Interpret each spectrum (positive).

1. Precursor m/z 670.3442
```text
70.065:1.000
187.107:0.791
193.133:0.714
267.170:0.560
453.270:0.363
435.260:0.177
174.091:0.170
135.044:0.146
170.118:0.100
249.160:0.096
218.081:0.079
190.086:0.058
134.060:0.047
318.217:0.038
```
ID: Tentative composition C34H48N5O9+. Estimated probability 0.51. RT 4.5 min.
Peak assignments: 70.065 = C4H8N+ | 134.060 = C8H8NO+ | 135.044 = C8H7O2+ | 170.118 = C9H16NO2+ | 174.091 = C11H12NO+ | 187.107 = C8H15N2O3+ | 190.086 = C11H12NO2+ | 193.133 = C11H17N2O+ | 218.081 = C12H12NO3+ | 249.160 = C14H21N2O2+ | 267.170 = C14H23N2O3+ | 453.270 = C22H37N4O6+

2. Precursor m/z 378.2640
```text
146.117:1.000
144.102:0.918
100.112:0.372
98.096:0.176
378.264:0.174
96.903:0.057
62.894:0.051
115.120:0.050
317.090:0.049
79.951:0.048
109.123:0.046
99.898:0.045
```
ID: Tentative composition C22H36NO4+. Estimated probability 0.85. RT 4.0 min.
Peak assignments: 98.096 = C6H12N+ | 100.112 = C6H14N+ | 144.102 = C7H14NO2+ | 146.117 = C7H16NO2+ | 378.264 = C22H36NO4+ (precursor)

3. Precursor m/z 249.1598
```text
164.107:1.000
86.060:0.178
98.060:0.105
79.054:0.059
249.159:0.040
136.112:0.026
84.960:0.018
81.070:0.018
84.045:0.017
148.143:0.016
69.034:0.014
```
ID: C14H21N2O2+; most likely C14H20N2O2 as [M+H]+. No structure assigned. Estimated probability 0.84. RT 3.0 min.
Peak assignments: 79.054 = C6H7+ (loss of C8H14N2O2) | 86.060 = C4H8NO+ (loss of C10H13NO) | 98.060 = C5H8NO+ (loss of C9H13NO) | 164.107 = C10H14NO+ (loss of C4H7NO) | 249.159 = C14H21N2O2+ (precursor)

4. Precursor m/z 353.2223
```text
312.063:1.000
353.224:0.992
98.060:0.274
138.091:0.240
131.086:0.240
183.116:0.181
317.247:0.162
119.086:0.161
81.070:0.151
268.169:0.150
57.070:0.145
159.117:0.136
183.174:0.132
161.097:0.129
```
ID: Composition C22H29N2O2+; not identified further. This scan alone may not settle the call. Estimated probability 0.96. RT 4.5 min.
Peak assignments: 57.070 = C4H9+ | 81.070 = C6H9+ | 98.060 = C5H8NO+ | 119.086 = C9H11+ | 131.086 = C10H11+ | 138.091 = C8H12NO+ | 159.117 = C12H15+ (loss of C10H14N2O2) | 161.097 = C11H13O+ (loss of C11H16N2O) | 183.116 = C14H15+ (loss of C8H14N2O2) | 183.174 = C12H23O+ (loss of C10H6N2O) | 268.169 = C18H22NO+ (loss of C4H7NO) | 353.224 = C22H29N2O2+ (precursor)

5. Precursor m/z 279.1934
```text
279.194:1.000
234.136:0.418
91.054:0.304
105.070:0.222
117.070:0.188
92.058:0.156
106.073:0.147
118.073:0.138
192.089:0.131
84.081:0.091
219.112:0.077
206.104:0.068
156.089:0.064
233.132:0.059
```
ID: Composition C20H24N+; not identified further. The selected precursor is its M+1 isotope peak. RT 4.4 min.

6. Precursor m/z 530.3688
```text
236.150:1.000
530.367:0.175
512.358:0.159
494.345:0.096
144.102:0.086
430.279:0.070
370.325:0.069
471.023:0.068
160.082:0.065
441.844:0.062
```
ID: Tentatively the lipid LDGTS 18:2;O2 (C28H51NO8, [M+H]+). Estimated probability 0.59. RT 4.7 min.
Peak assignments: 144.102 = C7H14NO2+ | 236.150 = C10H22NO5+ | 430.279 = C22H40NO7+ (loss of C6H12O) | 512.358 = C28H50NO7+ (loss of H2O) | 530.367 = C28H52NO8+ (precursor)

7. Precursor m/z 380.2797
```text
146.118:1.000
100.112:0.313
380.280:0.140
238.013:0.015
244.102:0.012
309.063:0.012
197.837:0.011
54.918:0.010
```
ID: Tentative composition C22H38NO4+. Estimated probability 0.84. RT 4.1 min.
Ranked candidates for C22H37NO4 [M+H]+: CC(C)CC(C(=O)O)N(C)C(=O)OCC1C2CCCCC2C2CCCCC21 (13%) | CCCCCNCC(=O)OC1CCC2(CO2)C(C2(C)OC2CC=C(C)C)C1 (4%) | not listed (83%)
Peak assignments: 100.112 = C6H14N+ | 146.118 = C7H16NO2+ | 380.280 = C22H38NO4+ (precursor)

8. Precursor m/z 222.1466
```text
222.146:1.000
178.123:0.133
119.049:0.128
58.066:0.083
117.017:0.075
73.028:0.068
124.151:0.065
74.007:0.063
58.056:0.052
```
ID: Tentative composition C11H21NNaO2+. This ion alone may not settle the call. RT 3.8 min.

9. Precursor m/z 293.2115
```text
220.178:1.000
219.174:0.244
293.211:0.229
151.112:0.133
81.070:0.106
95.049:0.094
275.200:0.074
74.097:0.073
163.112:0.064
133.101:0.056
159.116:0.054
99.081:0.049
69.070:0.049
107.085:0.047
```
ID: Composition C18H29O3+; not identified further. Some main peaks are unassigned, so the spectrum may be mixed. RT 4.7 min.

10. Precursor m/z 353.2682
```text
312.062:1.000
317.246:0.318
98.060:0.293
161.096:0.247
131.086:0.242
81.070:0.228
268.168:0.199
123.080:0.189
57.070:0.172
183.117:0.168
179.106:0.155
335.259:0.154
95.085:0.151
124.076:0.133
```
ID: Tentative composition C21H37O4+. Estimated probability 0.50. RT 4.5 min.
Peak assignments: 57.070 = C4H9+ | 81.070 = C6H9+ | 95.085 = C7H11+ | 123.080 = C8H11O+ | 131.086 = C10H11+ | 161.096 = C11H13O+ (loss of C10H24O3) | 179.106 = C11H15O2+ (loss of C10H22O2) | 183.117 = C14H15+ (loss of C7H22O4) | 335.259 = C21H35O3+ (loss of H2O)

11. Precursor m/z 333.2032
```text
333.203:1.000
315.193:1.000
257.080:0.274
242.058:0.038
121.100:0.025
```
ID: Tentative composition C18H30NaO4+. This ion alone may not settle the call. Estimated probability 0.79. RT 4.4 min.
Peak assignments: 315.193 = C18H28NaO3+ (loss of H2O) | 333.203 = C18H30NaO4+ (precursor)

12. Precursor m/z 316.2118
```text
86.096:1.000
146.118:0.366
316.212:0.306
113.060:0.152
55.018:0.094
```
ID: C16H30NO5+; most likely C16H29NO5 as [M+H]+. No structure assigned. This scan alone may not settle the call. Estimated probability 0.83. RT 3.0 min.
Ranked candidates for C16H29NO5 [M+H]+: CC(C)CC(NC(=O)CCCCCCCCC(=O)O)C(=O)O (in silico) (8%) | CCC(C)C(NC(=O)CCCCCCCCC(=O)O)C(=O)O (in silico) (4%) | not listed (88%)
Peak assignments: 55.018 = C3H3O+ | 86.096 = C5H12N+ | 113.060 = C6H9O2+ | 146.118 = C7H16NO2+ (loss of C9H14O3) | 316.212 = C16H30NO5+ (precursor)

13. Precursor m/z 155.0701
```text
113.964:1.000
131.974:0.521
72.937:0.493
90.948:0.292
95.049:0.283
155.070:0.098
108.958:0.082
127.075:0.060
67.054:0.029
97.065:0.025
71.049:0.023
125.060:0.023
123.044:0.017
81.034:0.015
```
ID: Composition C8H11O3+; not identified further. Some main peaks are unassigned, so the spectrum may be mixed. RT 4.5 min.

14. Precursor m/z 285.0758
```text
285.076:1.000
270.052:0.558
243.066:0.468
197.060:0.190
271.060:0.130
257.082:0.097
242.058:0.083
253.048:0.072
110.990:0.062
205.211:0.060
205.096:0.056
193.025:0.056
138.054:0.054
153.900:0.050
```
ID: C16H13O5+; most likely C16H12O5 as [M+H]+. No structure assigned. Estimated probability 0.82. RT 4.7 min.
Peak assignments: 197.060 = C13H9O2+ (loss of C3H4O3) | 242.058 = C14H10O4+• | 243.066 = C14H11O4+ (loss of C2H2O) | 257.082 = C15H13O4+ (loss of CO) | 270.052 = C15H10O5+• | 271.060 = C15H11O5+ (loss of CH2) | 285.076 = C16H13O5+ (precursor)

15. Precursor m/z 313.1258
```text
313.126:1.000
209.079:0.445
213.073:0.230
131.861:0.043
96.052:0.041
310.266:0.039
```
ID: C13H22NaO7+; most likely C13H22O7 as [M+Na]+. No structure assigned. Estimated probability 0.70. RT 3.7 min.
Ranked candidates for C13H22O7 [M+Na]+: COC(=O)CC(C)OC(=O)CC(C)OC(=O)CC(C)O (35%) | not listed (65%)
Peak assignments: 209.079 = C9H14NaO4+ (loss of C4H8O3) | 213.073 = C8H14NaO5+ (loss of C5H8O2) | 313.126 = C13H22NaO7+ (precursor)

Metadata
Source given for the study: environmental samples
Instrument: Q Exactive
Run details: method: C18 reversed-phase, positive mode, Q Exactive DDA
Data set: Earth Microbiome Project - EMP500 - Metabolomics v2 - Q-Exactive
